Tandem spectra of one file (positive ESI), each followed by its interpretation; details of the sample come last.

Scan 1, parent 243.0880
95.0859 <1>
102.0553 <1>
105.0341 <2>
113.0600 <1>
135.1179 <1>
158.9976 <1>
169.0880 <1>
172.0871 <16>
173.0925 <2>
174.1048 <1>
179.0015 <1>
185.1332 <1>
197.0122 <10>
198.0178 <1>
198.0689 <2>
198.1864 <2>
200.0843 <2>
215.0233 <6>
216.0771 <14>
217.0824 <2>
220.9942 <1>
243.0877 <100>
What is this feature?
[M+H]+ of C12H10N4O2, probably lumichrome, Cc1cc2nc3[nH]c(=O)[nH]c(=O)c3nc2cc1C. tR 2.7 min.
Candidates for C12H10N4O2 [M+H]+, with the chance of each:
lumichrome, Cc1cc2nc3[nH]c(=O)[nH]c(=O)c3nc2cc1C: 0.89
something else: 0.11
Assigned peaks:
105.0341 = C7H5O+ loss of C5H6N4O
172.0871 = C10H10N3+ loss of C2HNO2
216.0771 = C11H10N3O2+ loss of HCN
243.0877 = C12H11N4O2+ (precursor)

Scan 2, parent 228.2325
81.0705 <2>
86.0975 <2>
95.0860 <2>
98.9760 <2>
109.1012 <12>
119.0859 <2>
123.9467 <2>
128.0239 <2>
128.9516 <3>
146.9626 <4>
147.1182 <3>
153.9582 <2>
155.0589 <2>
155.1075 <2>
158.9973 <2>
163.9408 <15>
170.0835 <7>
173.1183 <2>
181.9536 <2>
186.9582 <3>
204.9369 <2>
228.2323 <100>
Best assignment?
Tentative composition C14H30NO+. tR 2.7 min.

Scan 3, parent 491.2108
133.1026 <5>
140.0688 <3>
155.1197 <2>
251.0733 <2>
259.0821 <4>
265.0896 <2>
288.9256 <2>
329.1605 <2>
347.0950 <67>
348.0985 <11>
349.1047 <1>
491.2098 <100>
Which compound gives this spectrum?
Tentatively Nonioside C, CCCCCCCC(=O)OC1OC(COC2OC(CO)C(O)C(O)C2O)C(O)C(O)C1O or a related isomer (C20H36O12, [M+Na]+). Likely class: Fatty Acyls. tR 2.7 min.
Candidates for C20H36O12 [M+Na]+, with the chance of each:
Nonioside C, CCCCCCCC(=O)OC1OC(COC2OC(CO)C(O)C(O)C2O)C(O)C(O)C1O: 0.52
CCCCCCCC(=O)OC1(C2(CO)OC(CO)C(O)C2O)OC(CO)C(O)C(O)C1O: 0.04
CCCCCCCC(=O)OC1OC(CO)C(OC2OC(CO)C(O)C(O)C2O)C(O)C1O: 0.03
something else: 0.41
Assigned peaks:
259.0821 = C11H15O7+
347.0950 = C12H20NaO10+ loss of C8H16O2
491.2098 = C20H36NaO12+ (precursor)

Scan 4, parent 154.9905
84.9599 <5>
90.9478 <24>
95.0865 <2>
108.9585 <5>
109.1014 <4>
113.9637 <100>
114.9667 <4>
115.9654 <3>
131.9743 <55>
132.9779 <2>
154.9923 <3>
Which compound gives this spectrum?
Likely inorganic or metal-containing ion. tR 2.8 min.

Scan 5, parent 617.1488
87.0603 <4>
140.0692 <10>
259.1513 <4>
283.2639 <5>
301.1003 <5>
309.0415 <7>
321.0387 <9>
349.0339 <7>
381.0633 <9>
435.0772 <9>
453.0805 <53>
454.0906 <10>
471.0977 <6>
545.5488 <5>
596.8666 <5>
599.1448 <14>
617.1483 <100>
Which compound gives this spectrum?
[M+Na]+ of C27H30O15; probably 2''-O-rhamnosylisoorietin, CC1OC(OC2C(c3c(O)cc4oc(-c5ccc(O)c(O)c5)cc(=O)c4c3O)OC(CO)C(O)C2O)C(O)C(O)C1O or a near isomer. tR 2.8 min.
Candidates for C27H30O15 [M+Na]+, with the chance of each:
2''-O-rhamnosylisoorietin, CC1OC(OC2C(c3c(O)cc4oc(-c5ccc(O)c(O)c5)cc(=O)c4c3O)OC(CO)C(O)C2O)C(O)C(O)C1O: 0.34
Orientin 2''-O-rhamnoside, CC1OC(OC2C(c3c(O)cc(O)c4c(=O)cc(-c5ccc(O)c(O)c5)oc34)OC(CO)C(O)C2O)C(O)C(O)C1O: 0.07
CC1OC(OC2C(c3c(O)cc(O)c4c(=O)c(O)c(-c5ccc(O)cc5)oc34)OC(CO)C(O)C2O)C(O)C(O)C1O: 0.05
something else: 0.54
Assigned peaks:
309.0415 = C8H14NaO11+
349.0339 = C17H10NaO7+
381.0633 = C11H18NaO13+
453.0805 = C21H18NaO10+ loss of C6H12O5
617.1483 = C27H30NaO15+ (precursor)

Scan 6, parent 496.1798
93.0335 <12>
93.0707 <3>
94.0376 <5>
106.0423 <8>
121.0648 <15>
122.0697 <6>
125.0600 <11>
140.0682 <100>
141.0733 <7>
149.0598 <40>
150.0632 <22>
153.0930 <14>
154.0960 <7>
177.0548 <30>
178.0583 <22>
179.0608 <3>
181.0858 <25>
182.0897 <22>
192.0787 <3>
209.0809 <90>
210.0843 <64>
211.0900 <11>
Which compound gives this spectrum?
Small ions: 125.0600 C7H9O2+, 93.0335 C6H5O+. tR 2.8 min.

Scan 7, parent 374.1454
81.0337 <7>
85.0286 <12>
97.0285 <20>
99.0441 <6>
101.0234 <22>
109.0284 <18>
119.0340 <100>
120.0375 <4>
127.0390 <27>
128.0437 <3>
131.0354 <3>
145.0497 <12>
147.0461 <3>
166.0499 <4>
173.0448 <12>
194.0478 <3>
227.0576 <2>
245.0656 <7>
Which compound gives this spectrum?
C16H24NO9+; most likely C16H20O9 as [M+NH4]+. No structure assigned. tR 2.8 min.
Candidates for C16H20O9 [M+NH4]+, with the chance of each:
COC(=O)CC(=O)OCC1OC(Oc2ccccc2)C(O)C(O)C1O (in silico): 0.16
something else: 0.84
Assigned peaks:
81.0337 = C5H5O+
85.0286 = C4H5O2+
97.0285 = C5H5O2+
99.0441 = C5H7O2+
101.0234 = C4H5O3+
109.0284 = C6H5O2+
119.0340 = C4H7O4+
127.0390 = C6H7O3+
145.0497 = C6H9O4+
166.0499 = C8H8NO3+
173.0448 = C7H9O5+
245.0656 = C10H13O7+ loss of C6H11NO2

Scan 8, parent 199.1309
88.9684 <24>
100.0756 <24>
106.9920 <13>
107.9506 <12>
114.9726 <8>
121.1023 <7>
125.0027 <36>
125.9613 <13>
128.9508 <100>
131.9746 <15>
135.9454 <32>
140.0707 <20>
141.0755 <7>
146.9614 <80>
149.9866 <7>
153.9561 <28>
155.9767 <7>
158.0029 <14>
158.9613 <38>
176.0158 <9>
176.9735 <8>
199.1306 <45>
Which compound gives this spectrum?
Small ions: 140.0707 C7H10NO2+. tR 2.8 min.

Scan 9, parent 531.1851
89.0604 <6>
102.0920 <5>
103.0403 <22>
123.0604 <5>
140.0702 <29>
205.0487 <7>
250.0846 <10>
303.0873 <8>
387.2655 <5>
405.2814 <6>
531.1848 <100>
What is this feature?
Small ions: 102.0920 C5H12NO+, 89.0604 C4H9O2+. tR 2.8 min.

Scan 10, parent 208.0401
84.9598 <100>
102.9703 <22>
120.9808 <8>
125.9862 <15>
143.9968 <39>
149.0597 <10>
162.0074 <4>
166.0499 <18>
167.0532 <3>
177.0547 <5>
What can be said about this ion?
Probably not a sample metabolite as such: calcium adduct ion, CaC7H10N3O2+. A better scan would help confirm this. tR 2.8 min.

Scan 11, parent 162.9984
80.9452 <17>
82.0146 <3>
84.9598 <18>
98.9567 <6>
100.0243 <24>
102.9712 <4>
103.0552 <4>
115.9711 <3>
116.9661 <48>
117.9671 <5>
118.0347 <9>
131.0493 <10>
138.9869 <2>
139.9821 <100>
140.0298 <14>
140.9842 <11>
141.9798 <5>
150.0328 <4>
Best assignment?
Likely inorganic or metal-containing ion. tR 2.8 min.

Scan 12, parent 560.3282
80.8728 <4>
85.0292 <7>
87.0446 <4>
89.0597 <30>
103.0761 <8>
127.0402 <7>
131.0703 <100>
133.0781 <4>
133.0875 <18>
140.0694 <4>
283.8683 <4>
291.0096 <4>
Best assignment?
Tentative composition C24H50NO13+. tR 2.8 min.
Assigned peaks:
85.0292 = C4H5O2+
89.0597 = C4H9O2+
103.0761 = C5H11O2+
131.0703 = C6H11O3+

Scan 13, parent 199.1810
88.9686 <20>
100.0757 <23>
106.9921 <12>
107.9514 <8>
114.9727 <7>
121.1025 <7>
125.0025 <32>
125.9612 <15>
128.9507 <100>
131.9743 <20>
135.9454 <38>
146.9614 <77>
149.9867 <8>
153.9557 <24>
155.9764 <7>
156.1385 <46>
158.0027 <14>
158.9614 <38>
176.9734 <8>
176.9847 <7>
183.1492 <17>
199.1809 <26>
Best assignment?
Tentative composition C11H23N2O+. The call may need more than this one scan. Some main peaks are unassigned, so the spectrum may be mixed. tR 2.8 min.

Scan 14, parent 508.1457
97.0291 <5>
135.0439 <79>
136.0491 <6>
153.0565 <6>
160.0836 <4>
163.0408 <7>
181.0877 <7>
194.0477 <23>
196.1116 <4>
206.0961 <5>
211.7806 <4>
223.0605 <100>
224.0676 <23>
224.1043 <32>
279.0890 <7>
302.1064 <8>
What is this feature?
Tentative composition C23H26NO12+. tR 2.9 min.
Assigned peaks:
97.0291 = C5H5O2+
135.0439 = C8H7O2+
196.1116 = C14H14N+
206.0961 = C15H12N+
223.0605 = C11H11O5+
224.0676 = C11H12O5+•
224.1043 = C12H16O4+•

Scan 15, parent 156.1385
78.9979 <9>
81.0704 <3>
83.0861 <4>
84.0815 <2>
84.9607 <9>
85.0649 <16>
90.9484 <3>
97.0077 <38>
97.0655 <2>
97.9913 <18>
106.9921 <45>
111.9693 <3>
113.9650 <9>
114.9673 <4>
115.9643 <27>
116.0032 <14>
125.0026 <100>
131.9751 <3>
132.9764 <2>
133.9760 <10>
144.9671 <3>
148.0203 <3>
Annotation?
Ion formula C9H18NO+; adduct and structure open. May be an in-source fragment. Some main peaks are unassigned, so the spectrum may be mixed. tR 2.9 min.

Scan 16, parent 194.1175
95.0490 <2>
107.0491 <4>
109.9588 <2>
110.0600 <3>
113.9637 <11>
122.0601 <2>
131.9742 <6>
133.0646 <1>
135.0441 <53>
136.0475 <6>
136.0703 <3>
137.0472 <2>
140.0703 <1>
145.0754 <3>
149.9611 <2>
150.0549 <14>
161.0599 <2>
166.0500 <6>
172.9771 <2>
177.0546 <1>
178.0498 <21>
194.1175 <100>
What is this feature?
C11H16NO2+; most likely C11H15NO2 as [M+H]+. No structure assigned. tR 2.9 min.
Assigned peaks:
95.0490 = C6H7O+ loss of C5H9NO
107.0491 = C7H7O+ loss of C4H9NO
110.0600 = C6H8NO+ loss of C5H8O
135.0441 = C8H7O2+ loss of C3H9N
150.0549 = C8H8NO2+ loss of C3H8
194.1175 = C11H16NO2+ (precursor)

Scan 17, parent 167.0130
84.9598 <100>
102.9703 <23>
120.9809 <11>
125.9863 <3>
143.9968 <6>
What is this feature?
Likely inorganic or metal-containing ion. tR 2.9 min.

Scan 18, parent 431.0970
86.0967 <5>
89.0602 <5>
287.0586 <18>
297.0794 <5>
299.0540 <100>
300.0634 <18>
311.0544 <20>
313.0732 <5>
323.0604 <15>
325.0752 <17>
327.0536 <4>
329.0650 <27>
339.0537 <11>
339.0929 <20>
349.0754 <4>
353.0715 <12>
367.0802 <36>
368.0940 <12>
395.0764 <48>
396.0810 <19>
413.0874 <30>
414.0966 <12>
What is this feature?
C21H19O10+; most likely C21H18O10 as [M+H]+. No structure assigned. Likely class: Flavonoids. tR 2.9 min.
Candidates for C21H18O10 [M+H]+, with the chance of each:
Derhamnosylmaysin, CC1OC(c2c(O)cc3oc(-c4ccc(O)c(O)c4)cc(=O)c3c2O)C(O)C(O)C1=O: 0.12
something else: 0.88
Assigned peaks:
89.0602 = C4H9O2+
299.0540 = C16H11O6+ loss of C5H8O4
300.0634 = C16H12O6+•
311.0544 = C17H11O6+ loss of C4H8O4
329.0650 = C17H13O7+ loss of C4H6O3
367.0802 = C20H15O7+ loss of CH2O2 + H2O
395.0764 = C21H15O8+ loss of 2 H2O
413.0874 = C21H17O9+ loss of H2O
414.0966 = C21H18O9+•

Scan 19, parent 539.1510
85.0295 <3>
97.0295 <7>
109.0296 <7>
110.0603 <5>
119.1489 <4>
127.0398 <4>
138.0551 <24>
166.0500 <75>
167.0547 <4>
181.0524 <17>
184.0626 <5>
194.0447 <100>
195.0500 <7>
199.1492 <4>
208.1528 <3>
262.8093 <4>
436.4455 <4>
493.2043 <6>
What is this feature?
Tentative composition C23H27N2O13+. tR 2.9 min.
Assigned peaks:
110.0603 = C6H8NO+
127.0398 = C6H7O3+
138.0551 = C7H8NO2+
166.0500 = C8H8NO3+
181.0524 = C12H7NO+•
194.0447 = C9H8NO4+

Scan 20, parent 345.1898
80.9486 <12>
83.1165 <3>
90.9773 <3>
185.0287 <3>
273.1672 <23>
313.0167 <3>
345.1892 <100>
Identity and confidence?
Ion formula C15H30NaO7+; adduct and structure open. A better scan would help confirm this. tR 2.9 min.

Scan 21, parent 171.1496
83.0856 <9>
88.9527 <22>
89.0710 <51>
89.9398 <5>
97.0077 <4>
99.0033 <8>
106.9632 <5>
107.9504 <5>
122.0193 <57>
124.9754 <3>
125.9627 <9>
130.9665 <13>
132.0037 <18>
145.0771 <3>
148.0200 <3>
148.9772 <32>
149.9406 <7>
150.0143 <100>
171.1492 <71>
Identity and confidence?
Tentative composition C9H19N2O+. The call may need more than this one scan. Some main peaks are unassigned, so the spectrum may be mixed. tR 2.9 min.

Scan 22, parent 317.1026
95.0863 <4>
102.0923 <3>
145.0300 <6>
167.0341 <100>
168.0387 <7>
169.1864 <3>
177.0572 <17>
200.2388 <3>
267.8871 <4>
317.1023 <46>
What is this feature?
C17H17O6+; most likely C17H16O6 as [M+H]+. No structure assigned. A better scan would help confirm this. tR 2.9 min.
Candidates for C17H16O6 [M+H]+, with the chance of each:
COc1cc(O)c(C(=O)C=Cc2ccc(O)c(OC)c2)c(O)c1: 0.09
Eriodictyol 7,3'-dimethyl ether, COc1cc(O)c2c(c1)OC(c1ccc(O)c(OC)c1)CC2=O: 0.08
something else: 0.83
Assigned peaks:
95.0863 = C7H11+
167.0341 = C8H7O4+ loss of C9H10O2
317.1023 = C17H17O6+ (precursor)

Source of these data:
Sample origin: Zea mays with Bacillus subtilis
Mass spectrometer: Q-Exactive
Preparation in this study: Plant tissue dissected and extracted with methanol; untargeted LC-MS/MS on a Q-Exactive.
Material: corn plant tissue
Treatment: Bacillus subtilis inoculation
Extract: methanol
Data set: Corn-Bacillus Interaction V
